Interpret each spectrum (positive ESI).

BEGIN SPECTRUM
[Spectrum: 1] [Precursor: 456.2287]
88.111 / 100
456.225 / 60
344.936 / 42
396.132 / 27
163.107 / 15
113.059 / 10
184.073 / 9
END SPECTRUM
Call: By mass alone: 163.107 C6H15N2O3+, 88.111 C5H14N+. Retention time: 1.4 min.

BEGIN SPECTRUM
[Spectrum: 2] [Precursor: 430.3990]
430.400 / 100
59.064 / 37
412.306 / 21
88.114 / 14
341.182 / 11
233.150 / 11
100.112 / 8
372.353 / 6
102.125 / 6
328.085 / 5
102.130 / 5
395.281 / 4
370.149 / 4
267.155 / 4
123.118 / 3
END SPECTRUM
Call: By mass alone: 123.118 C9H15+, 100.112 C6H14N+. Retention time: 1.4 min.

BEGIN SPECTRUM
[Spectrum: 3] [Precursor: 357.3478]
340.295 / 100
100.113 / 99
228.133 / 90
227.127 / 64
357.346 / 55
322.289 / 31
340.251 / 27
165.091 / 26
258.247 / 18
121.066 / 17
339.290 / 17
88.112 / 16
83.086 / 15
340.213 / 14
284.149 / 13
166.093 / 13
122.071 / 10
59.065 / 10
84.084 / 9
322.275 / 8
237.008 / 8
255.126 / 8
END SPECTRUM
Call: By mass alone: 121.066 C8H9O+, 88.112 C5H14N+, 83.086 C6H11+. Retention time: 1.3 min.

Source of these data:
Sample metadata: run type: pooled QC
Data set: Metabolomics Workbench ST000672 - GNPS - Diabetic Microvascular Plasma/Tissue Comparison (part II)
Accession: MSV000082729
